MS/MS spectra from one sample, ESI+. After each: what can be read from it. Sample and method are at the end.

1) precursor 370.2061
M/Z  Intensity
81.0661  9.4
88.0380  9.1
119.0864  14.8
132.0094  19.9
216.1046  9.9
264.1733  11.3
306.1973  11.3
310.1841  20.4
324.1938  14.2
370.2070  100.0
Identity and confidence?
Neutral losses: C2H4O2 to 310.1841. tR 4.7 min.

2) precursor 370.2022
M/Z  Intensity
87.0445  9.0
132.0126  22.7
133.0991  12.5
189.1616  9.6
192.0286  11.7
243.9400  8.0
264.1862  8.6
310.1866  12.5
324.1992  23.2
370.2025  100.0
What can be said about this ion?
Unassigned. tR 4.7 min.

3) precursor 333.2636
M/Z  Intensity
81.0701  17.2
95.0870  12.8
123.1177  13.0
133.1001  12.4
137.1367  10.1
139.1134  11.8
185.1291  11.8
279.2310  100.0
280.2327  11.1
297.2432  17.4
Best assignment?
C18H37O5+; most likely C18H36O5 as [M+H]+. No structure assigned. This scan alone may not settle the call. Estimated probability 0.79. tR 4.7 min.

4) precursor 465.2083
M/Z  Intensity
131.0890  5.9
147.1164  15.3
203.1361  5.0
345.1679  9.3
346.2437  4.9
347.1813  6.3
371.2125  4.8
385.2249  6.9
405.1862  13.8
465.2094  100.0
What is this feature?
Best ion formula, uncertain: C22H34NaO9+. tR 4.7 min.

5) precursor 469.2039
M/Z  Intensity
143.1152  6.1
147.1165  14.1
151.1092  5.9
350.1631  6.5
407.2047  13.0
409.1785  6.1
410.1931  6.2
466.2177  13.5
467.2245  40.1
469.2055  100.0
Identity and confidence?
Fragments with one fitting formula: 147.1165 C11H15+. tR 4.8 min.

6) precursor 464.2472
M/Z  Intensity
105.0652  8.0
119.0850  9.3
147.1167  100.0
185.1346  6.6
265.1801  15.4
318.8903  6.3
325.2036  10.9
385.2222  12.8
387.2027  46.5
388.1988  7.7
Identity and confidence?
Main product ions: 325.2036 C16H29N4OS+, 185.1346 C11H21S+, 147.1167 C11H15+, 119.0850 C9H11+. Best ion formula, uncertain: C26H34N5OS+. Estimated probability 0.81. tR 4.8 min.

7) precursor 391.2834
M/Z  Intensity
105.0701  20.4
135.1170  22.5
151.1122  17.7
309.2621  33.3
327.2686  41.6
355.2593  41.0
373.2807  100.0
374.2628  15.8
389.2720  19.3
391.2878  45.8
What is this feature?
C24H39O4+; most likely C24H38O4 as [M+H]+. No structure assigned. tR 4.9 min.

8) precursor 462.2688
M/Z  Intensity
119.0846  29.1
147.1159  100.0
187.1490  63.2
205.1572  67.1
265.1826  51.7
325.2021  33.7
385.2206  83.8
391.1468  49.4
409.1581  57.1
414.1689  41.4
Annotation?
The ion is C22H40NO9+. This scan alone may not settle the call. tR 4.9 min.

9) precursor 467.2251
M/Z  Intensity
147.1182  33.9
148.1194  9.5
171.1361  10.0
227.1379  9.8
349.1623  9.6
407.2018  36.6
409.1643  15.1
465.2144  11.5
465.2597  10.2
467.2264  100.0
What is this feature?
Neutral losses: C2H4O2 to 407.2018. tR 4.9 min.

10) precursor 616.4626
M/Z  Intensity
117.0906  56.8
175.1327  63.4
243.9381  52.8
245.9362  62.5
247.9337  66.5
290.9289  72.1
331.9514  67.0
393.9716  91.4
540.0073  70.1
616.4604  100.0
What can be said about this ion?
Best ion formula, uncertain: C30H66NO11+. This scan alone may not settle the call. Much of the strong signal is not assigned to this ion. tR 4.9 min.

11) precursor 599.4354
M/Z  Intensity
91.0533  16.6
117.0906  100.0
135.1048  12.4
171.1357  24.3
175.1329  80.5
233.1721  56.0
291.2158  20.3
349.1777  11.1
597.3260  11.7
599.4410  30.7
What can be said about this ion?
[M+H]+ of C30H62O11, probably PPG (10), CC(O)COC(C)COC(C)COC(C)COC(C)COC(C)COC(C)COC(C)COC(C)COC(C)CO. Class: Organooxygen compounds. Estimated probability 0.79. tR 5.0 min.
Possible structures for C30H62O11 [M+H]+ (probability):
  PPG (10), CC(O)COC(C)COC(C)COC(C)COC(C)COC(C)COC(C)COC(C)COC(C)COC(C)CO 0.79
  CC(O)COC(C)COC(C)COC(C)COC(C)COCC(C)OCC(C)OCC(C)OCC(C)OCC(C)O 0.17
  not listed 0.04

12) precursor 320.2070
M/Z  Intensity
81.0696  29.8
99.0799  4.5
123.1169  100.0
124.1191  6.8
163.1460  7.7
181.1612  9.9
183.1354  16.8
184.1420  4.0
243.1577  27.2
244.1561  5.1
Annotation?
C15H30NO6+; most likely C15H26O6 as [M+NH4]+. No structure assigned. This scan alone may not settle the call. Estimated probability 0.83. tR 5.0 min.

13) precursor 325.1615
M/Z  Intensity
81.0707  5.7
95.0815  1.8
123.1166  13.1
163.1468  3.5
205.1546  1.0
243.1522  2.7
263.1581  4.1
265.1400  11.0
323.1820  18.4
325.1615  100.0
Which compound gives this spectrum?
Best ion formula, uncertain: C15H26NaO6+. This scan alone may not settle the call. tR 5.0 min.

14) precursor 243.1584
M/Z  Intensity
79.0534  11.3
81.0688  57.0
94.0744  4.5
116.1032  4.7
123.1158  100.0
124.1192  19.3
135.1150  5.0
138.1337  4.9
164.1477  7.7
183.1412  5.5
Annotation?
C13H23O4+; most likely C13H22O4 as [M+H]+. No structure assigned. This scan alone may not settle the call. Estimated probability 0.88. tR 5.0 min.

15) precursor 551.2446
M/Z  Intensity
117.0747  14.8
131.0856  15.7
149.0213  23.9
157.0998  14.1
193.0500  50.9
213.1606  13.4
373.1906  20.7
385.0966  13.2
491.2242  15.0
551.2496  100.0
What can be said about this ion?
Fragments with one fitting formula: 131.0856 C10H11+. tR 5.0 min.

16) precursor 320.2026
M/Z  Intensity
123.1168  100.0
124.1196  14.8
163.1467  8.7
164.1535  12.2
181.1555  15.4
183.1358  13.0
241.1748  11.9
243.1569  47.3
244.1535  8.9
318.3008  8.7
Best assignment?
Fragments with one fitting formula: 123.1168 C9H15+. tR 5.0 min.

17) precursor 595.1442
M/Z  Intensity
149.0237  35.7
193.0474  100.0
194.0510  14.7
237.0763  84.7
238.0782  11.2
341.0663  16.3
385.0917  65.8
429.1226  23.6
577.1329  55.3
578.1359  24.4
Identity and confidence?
The ion is C30H27O13+. This scan alone may not settle the call. tR 5.0 min.

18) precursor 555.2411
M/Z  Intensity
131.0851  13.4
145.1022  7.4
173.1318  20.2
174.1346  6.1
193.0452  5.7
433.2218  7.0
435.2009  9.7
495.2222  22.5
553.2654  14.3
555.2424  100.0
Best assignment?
Fragments with one fitting formula: 173.1318 C13H17+, 131.0851 C10H11+. tR 5.0 min.

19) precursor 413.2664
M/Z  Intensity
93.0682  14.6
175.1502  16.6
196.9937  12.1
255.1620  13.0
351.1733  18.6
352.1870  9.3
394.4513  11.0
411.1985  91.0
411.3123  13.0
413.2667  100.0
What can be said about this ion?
Best ion formula, uncertain: C24H38NaO4+. This scan alone may not settle the call. Much of the strong signal is not assigned to this ion. tR 5.1 min.

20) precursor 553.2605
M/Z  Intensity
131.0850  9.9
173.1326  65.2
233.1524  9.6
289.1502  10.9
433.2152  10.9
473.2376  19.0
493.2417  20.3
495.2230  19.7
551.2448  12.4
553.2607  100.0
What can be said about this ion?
C26H42NaO11+; most likely C26H42O11 as [M+Na]+. No structure assigned. Estimated probability 0.80. tR 5.1 min.

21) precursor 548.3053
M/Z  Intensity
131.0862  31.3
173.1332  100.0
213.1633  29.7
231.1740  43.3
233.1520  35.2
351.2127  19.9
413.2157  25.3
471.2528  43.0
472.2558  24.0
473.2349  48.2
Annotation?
Best ion formula, uncertain: C26H46NO11+. Another ion of the same compound would help confirm this. tR 5.1 min.

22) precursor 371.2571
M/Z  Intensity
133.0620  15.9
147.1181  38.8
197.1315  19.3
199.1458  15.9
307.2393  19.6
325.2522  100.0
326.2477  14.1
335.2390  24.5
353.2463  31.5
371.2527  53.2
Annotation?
Neutral losses: H2O to 353.2463, CH2O2 + H2O to 307.2393. tR 5.1 min.

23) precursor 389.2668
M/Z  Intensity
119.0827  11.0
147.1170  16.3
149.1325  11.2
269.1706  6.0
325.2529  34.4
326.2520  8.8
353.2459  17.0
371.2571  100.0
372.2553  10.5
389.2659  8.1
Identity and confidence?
The ion is C24H37O4+. This scan alone may not settle the call. Estimated probability 0.96. tR 5.1 min.
Possible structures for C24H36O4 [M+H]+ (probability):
  3,12-Diketocholanic acid, CC(CCC(=O)O)C1CCC2C3CCC4CC(=O)CCC4(C)C3CC(=O)C12C 0.21
  not listed 0.79

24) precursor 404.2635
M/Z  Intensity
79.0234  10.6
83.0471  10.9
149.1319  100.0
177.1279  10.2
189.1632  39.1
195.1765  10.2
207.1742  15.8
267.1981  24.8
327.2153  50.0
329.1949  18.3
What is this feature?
Best ion formula, uncertain: C20H38NO7+. Estimated probability 0.83. tR 5.2 min.

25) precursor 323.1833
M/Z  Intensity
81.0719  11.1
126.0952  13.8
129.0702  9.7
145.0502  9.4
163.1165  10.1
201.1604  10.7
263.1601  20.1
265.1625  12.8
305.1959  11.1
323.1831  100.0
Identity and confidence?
Best ion formula, uncertain: C16H28NaO5+. This scan alone may not settle the call. tR 5.2 min.

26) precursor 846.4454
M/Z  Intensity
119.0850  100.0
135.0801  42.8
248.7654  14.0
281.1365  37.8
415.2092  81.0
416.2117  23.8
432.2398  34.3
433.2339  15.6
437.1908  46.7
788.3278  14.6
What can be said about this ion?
Best ion formula, uncertain: C48H64NO12+. Another ion of the same compound would help confirm this. Estimated probability 0.63. tR 5.2 min.

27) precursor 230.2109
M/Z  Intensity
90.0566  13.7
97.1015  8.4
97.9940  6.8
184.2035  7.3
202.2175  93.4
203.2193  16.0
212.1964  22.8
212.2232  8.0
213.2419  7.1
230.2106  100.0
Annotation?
The ion is C13H28NO2+. This scan alone may not settle the call. tR 5.2 min.

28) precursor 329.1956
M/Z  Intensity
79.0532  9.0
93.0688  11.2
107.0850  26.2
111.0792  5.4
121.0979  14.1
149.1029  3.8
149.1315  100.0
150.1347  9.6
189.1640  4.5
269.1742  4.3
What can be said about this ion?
Main product ions: 149.1315 C11H17+, 107.0850 C8H11+, 93.0688 C7H9+. C17H29O6+; most likely C17H28O6 as [M+H]+. No structure assigned. Class: Carboxylic acids and derivatives. Estimated probability 0.88. tR 5.2 min.

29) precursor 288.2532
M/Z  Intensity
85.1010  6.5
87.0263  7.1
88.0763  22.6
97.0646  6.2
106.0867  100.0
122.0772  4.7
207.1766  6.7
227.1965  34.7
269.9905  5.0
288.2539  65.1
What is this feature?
Fragments with one fitting formula: 85.1010 C6H13+. tR 5.2 min.

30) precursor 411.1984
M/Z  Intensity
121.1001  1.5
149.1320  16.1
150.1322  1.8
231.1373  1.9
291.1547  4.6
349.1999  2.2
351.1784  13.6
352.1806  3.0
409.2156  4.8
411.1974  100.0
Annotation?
Best ion formula, uncertain: C19H32NaO8+. This scan alone may not settle the call. Estimated probability 0.86. tR 5.2 min.

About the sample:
Sample origin: Homo sapiens
Acquired on: maXis
Study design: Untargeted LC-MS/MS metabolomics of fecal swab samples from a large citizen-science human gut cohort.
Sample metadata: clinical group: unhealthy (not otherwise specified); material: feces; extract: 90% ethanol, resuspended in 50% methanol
Project: AmericanGut3K dataset
Accession: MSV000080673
